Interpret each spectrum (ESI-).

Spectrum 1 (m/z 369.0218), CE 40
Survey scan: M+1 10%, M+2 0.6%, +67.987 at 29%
strong (>30%): 78.9590 [O3P- metaphosphate] 135.0314 369.0219 [C10H11N4NaO8P- (precursor)]
medium (5-30%): 96.9696 [H2O4P- dihydrogen phosphate] 211.0013 267.0732 [C10H11N4O5- (piece *OCC1OC(n2cnc3c(=O)nc[nH]c32)C(O)C1O)]
weak (<5%): 92.0255 138.9804 192.9908
Best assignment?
Likely Inosine-5'-monophosphate, O=c1nc[nH]c2c1ncn2C1OC(COP(=O)(O)O)C(O)C1O (C10H13N4O8P, [M+Na-2H]-). This ion alone may not settle the call. Estimated probability 0.85. It comes off at 0.7 min.

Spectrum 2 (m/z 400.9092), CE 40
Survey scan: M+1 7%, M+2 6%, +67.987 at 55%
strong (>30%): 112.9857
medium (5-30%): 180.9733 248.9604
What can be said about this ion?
Reads as salt cluster ion (C6O6F9NaK-). Estimated probability 0.94. It comes off at 0.8 min.

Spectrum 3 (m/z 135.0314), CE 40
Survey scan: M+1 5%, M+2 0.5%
strong (>30%): 92.0255 [C4H2N3- (loss of HNCO)] 135.0314 [C5H3N4O- (precursor)]
medium (5-30%): 65.0145 [C3HN2- (loss of C2H2N2O)]
weak (<5%): 66.0096 93.0288 133.0158
What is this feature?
Composition C5H3N4O-; not identified further. Likely class: Imidazopyrimidines. A better scan would help confirm this. Estimated probability 0.98. It comes off at 1.0 min.

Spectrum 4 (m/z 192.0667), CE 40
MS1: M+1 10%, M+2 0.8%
strong (>30%): 74.0247 [C2H4NO2- (loss of C8H6O)]
medium (5-30%): 61.9882
weak (<5%): 50.6424 50.6937 58.3804 80.7496 92.5268 101.2301 133.6657 192.0664 [C10H10NO3- (precursor)]
Annotation?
Composition C10H10NO3-; not identified further. Estimated probability 1.00. It comes off at 3.3 min.

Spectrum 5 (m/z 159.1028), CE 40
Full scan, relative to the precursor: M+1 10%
strong (>30%): 59.0138 [C2H3O2- (loss of C6H12O)] 102.9888 130.9837
medium (5-30%): 159.1030 [C8H15O3- (precursor)]
weak (<5%): 138.8950
Which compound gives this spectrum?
C8H15O3-; most likely C8H16O3 as [M-H]-. No structure assigned. Estimated probability 0.88. It comes off at 5.0 min.
Possible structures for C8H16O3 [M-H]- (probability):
- 3-Hydroxyoctanoic acid, CCCCCC(O)CC(=O)O: 29%
- 3-hydroxy-isoheptanoic acid, CC(C)CCC(O)CC(=O)O: 12%
- none of these: 59%

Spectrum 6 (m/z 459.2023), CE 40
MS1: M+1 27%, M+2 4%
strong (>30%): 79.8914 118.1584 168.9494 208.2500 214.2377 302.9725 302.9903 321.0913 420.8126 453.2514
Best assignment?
Ion formula probably C25H31O8-. Some main peaks are unassigned, so the spectrum may be mixed. It comes off at 8.2 min.

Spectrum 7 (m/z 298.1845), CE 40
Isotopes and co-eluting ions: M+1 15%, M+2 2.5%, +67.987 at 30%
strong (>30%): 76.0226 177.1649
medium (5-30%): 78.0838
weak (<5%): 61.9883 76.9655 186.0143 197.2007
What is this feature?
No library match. Formula candidates: C16H28NO2S-, score 0.81. Top candidate: [M-H]- of C16H29NO2S. Assuming C16H28NO2S-: fragments: 177.1649 C13H21-, 76.0226 C2H6NS-. It comes off at 8.4 min.

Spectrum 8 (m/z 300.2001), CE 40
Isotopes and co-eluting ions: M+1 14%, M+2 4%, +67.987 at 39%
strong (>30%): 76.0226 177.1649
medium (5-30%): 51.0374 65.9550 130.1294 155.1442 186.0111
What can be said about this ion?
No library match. Formula candidates: C16H30NO2S-, score 0.27. It comes off at 8.8 min.

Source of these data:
Organism: Mus musculus
Instrument: Thermo Q Exactive HF hybrid Orbitrap
Sample: genotype: wild type; material: brown adipose tissue; treatment: cold exposure 4 C; time: 2 days; method: negative mode, BEH C18
Project: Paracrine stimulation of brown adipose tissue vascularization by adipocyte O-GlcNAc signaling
